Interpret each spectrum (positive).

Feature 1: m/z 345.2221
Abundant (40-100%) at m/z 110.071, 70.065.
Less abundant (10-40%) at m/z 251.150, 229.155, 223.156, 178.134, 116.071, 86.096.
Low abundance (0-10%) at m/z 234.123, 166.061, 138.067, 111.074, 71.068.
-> Fragments with one fitting formula: 116.071 C5H10NO2+, 110.071 C5H8N3+, 86.096 C5H12N+, 70.065 C4H8N+. Often a marker: 110.071 (histidine immonium), 86.096 (leucine or isoleucine immonium), 70.065 (proline immonium); isomers are possible. Observed at 428 s.

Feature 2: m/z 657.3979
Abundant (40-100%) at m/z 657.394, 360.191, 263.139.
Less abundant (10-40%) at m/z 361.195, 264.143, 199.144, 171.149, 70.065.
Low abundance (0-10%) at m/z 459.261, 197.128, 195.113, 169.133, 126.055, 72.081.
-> [M+H]+ of C34H52N6O7; probably CC(C)C(N)C(=O)NC(C(=O)NC(C(=O)N1CCCC1C(=O)N1CCCC1C(=O)NC(Cc1ccccc1)C(=O)O)C(C)C)C(C)C or a near isomer. (p = 0.71). Observed at 428 s.
Structure candidates for C34H52N6O7 [M+H]+, most likely first: CC(C)C(N)C(=O)NC(C(=O)NC(C(=O)N1CCCC1C(=O)N1CCCC1C(=O)NC(Cc1ccccc1)C(=O)O)C(C)C)C(C)C 71% | not listed 29%
Peaks: m/z 657.394 C34H53N6O7+ (precursor) | m/z 459.261 C24H35N4O5+ | m/z 360.191 C19H26N3O4+ | m/z 263.139 C14H19N2O3+ | m/z 199.144 C10H19N2O2+ | m/z 197.128 C10H17N2O2+ | m/z 195.113 C10H15N2O2+ | m/z 171.149 C9H19N2O+ | m/z 169.133 C9H17N2O+ | m/z 126.055 C6H8NO2+ | m/z 72.081 C4H10N+ | m/z 70.065 C4H8N+

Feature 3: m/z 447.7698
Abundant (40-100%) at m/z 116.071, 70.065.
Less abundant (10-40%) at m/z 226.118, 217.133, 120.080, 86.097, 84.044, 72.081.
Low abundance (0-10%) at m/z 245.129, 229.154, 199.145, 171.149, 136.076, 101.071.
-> Fragments with one fitting formula: 136.076 C8H10NO+, 120.080 C8H10N+, 116.071 C5H10NO2+, 101.071 C4H9N2O+, 86.097 C5H12N+, 84.044 C4H6NO+, 72.081 C4H10N+, 70.065 C4H8N+. Often a marker: 70.065 (proline immonium); isomers are possible. Observed at 435 s.

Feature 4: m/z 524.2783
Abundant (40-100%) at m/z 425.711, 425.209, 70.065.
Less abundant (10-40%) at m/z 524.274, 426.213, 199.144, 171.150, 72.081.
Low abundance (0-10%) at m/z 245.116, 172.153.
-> Fragments with one fitting formula: 171.150 C9H19N2O+, 72.081 C4H10N+, 70.065 C4H8N+. Often a marker: 70.065 (proline immonium); isomers are possible. Observed at 436 s.

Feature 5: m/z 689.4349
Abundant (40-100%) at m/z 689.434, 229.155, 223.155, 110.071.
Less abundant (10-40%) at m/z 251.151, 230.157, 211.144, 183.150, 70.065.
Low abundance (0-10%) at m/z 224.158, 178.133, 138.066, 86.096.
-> [M+H]+ of C34H56N8O7; a weak lead is CC(C)CC(NC(=O)C1CCCN1C(=O)C(CC(C)C)NC(=O)C1CCCN1C(=O)C(CC(C)C)NC(=O)C(N)Cc1cnc[nH]1)C(=O)O or something close to it. (p = 0.51). Observed at 437 s.
Structure candidates for C34H56N8O7 [M+H]+, most likely first: CC(C)CC(NC(=O)C1CCCN1C(=O)C(CC(C)C)NC(=O)C1CCCN1C(=O)C(CC(C)C)NC(=O)C(N)Cc1cnc[nH]1)C(=O)O 31% | CC(C)CC(N)C(=O)NC(Cc1cnc[nH]1)C(=O)NC(CC(C)C)C(=O)N1CCCC1C(=O)NC(CC(C)C)C(=O)N1CCCC1C(=O)O 4% | not listed 65%
Peaks: m/z 689.434 C34H57N8O7+ (precursor) | m/z 251.151 C12H19N4O2+ | m/z 229.155 C11H21N2O3+ | m/z 211.144 C11H19N2O2+ | m/z 183.150 C10H19N2O+ | m/z 138.066 C6H8N3O+ | m/z 110.071 C5H8N3+ | m/z 86.096 C5H12N+ | m/z 70.065 C4H8N+

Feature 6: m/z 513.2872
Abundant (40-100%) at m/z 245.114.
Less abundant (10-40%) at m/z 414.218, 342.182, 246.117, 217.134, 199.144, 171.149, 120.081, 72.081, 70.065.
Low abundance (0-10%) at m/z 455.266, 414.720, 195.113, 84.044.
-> Fragments with one fitting formula: 171.149 C9H19N2O+, 120.081 C8H10N+, 84.044 C4H6NO+, 72.081 C4H10N+, 70.065 C4H8N+. Often a marker: 120.081 (phenylalanine immonium), 70.065 (proline immonium); isomers are possible. Observed at 437 s.

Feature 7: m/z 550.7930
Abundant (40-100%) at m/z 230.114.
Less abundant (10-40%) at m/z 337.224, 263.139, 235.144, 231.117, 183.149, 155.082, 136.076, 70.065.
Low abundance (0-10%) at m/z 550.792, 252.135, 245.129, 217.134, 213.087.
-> Fragments with one fitting formula: 136.076 C8H10NO+, 70.065 C4H8N+. Often a marker: 136.076 (tyrosine immonium), 70.065 (proline immonium); isomers are possible. Observed at 437 s.

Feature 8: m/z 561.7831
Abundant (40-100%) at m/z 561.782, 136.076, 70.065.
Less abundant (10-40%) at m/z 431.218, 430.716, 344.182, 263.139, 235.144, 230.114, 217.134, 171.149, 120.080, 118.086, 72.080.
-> Fragments with one fitting formula: 136.076 C8H10NO+, 120.080 C8H10N+, 118.086 C5H12NO2+, 72.080 C4H10N+, 70.065 C4H8N+. Often a marker: 136.076 (tyrosine immonium), 120.080 (phenylalanine immonium), 70.065 (proline immonium); isomers are possible. Observed at 440 s.

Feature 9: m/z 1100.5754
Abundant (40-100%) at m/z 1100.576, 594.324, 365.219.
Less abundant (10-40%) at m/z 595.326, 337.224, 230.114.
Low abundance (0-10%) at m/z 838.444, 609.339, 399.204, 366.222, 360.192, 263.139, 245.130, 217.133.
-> The ion is C55H78N11O13+. (p = 0.98). Observed at 440 s.
Peaks: m/z 1100.576 C55H78N11O13+ (precursor) | m/z 337.224 C17H29N4O3+ | m/z 263.139 C14H19N2O3+ | m/z 245.130 C14H17N2O2+ | m/z 217.133 C13H17N2O+

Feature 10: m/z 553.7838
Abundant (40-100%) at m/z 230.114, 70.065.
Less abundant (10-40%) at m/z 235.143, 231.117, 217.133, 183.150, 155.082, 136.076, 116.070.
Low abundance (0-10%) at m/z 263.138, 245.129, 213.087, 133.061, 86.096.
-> Fragments with one fitting formula: 155.082 C7H11N2O2+, 136.076 C8H10NO+, 116.070 C5H10NO2+, 86.096 C5H12N+, 70.065 C4H8N+. Often a marker: 136.076 (tyrosine immonium), 70.065 (proline immonium); isomers are possible. Observed at 442 s.

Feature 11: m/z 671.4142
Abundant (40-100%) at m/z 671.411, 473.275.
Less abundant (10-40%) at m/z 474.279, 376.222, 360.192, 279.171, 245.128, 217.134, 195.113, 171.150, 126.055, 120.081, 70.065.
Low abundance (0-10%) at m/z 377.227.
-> [M+H]+ of C35H54N6O7; a weak lead is CC(C)CC(NC(=O)C(Cc1ccccc1)NC(=O)C1CCCN1C(=O)C1CCCN1C(=O)C(NC(=O)C(N)C(C)C)C(C)C)C(=O)O or something close to it. (p = 0.57). Observed at 461 s.
Structure candidates for C35H54N6O7 [M+H]+, most likely first: CC(C)CC(NC(=O)C(Cc1ccccc1)NC(=O)C1CCCN1C(=O)C1CCCN1C(=O)C(NC(=O)C(N)C(C)C)C(C)C)C(=O)O 57% | CCC(C)C(NC(=O)C(Cc1ccccc1)NC(=O)C1CCCN1C(=O)C1CCCN1C(=O)C(NC(=O)C(N)C(C)C)C(C)C)C(=O)O (in silico) 5% | not listed 38%
Peaks: m/z 671.411 C35H55N6O7+ (precursor) | m/z 473.275 C25H37N4O5+ | m/z 376.222 C20H30N3O4+ | m/z 360.192 C19H26N3O4+ | m/z 279.171 C15H23N2O3+ | m/z 245.128 C14H17N2O2+ | m/z 217.134 C13H17N2O+ | m/z 195.113 C10H15N2O2+ | m/z 171.150 C9H19N2O+ | m/z 126.055 C6H8NO2+ | m/z 120.081 C8H10N+ | m/z 70.065 C4H8N+

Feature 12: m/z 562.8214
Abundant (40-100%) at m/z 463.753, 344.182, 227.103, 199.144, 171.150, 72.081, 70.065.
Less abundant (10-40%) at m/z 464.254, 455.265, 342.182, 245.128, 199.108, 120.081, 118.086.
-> Fragments with one fitting formula: 171.150 C9H19N2O+, 120.081 C8H10N+, 118.086 C5H12NO2+, 72.081 C4H10N+, 70.065 C4H8N+. Often a marker: 120.081 (phenylalanine immonium), 70.065 (proline immonium); isomers are possible. Observed at 463 s.

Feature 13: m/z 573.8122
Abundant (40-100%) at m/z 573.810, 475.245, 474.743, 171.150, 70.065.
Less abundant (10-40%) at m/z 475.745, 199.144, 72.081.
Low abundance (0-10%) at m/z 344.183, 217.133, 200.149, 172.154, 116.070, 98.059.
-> Fragments with one fitting formula: 171.150 C9H19N2O+, 116.070 C5H10NO2+, 72.081 C4H10N+, 70.065 C4H8N+. Often a marker: 70.065 (proline immonium); isomers are possible. Observed at 463 s.

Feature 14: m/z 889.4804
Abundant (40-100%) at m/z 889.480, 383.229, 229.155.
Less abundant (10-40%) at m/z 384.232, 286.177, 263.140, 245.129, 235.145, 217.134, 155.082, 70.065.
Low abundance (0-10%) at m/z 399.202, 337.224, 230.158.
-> [M+H]+ of C46H64N8O10; a weak lead is CCC(C)C(NC(=O)C1CCCN1C(=O)CNC(=O)C1CCCN1C(=O)C(Cc1ccccc1)NC(=O)C1CCCN1C(=O)C(Cc1ccc(O)cc1)NC(=O)C(N)C(C)C)C(=O)O or something close to it. (p = 0.51). Observed at 464 s.
Structure candidates for C46H64N8O10 [M+H]+, most likely first: CCC(C)C(NC(=O)C1CCCN1C(=O)CNC(=O)C1CCCN1C(=O)C(Cc1ccccc1)NC(=O)C1CCCN1C(=O)C(Cc1ccc(O)cc1)NC(=O)C(N)C(C)C)C(=O)O 38% | not listed 62%
Peaks: m/z 889.480 C46H65N8O10+ (precursor) | m/z 337.224 C17H29N4O3+ | m/z 263.140 C14H19N2O3+ | m/z 245.129 C14H17N2O2+ | m/z 235.145 C13H19N2O2+ | m/z 229.155 C11H21N2O3+ | m/z 217.134 C13H17N2O+ | m/z 155.082 C7H11N2O2+ | m/z 70.065 C4H8N+

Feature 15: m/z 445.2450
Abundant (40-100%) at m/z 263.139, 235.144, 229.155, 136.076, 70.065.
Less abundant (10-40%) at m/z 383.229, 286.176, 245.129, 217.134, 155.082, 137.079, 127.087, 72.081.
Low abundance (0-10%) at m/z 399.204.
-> Candidate ion formulas, none certain: C23H33N4O5+, score 0.29. Fragments with one fitting formula: 155.082 C7H11N2O2+, 136.076 C8H10NO+, 127.087 C6H11N2O+, 72.081 C4H10N+, 70.065 C4H8N+. Often a marker: 136.076 (tyrosine immonium), 70.065 (proline immonium); isomers are possible. Observed at 466 s.

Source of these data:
Organism or sample type: Pseudoalteromonas
Instrument: impact II
Material: bacterial culture from coral isolate
Extract: dried (lyophilized) material
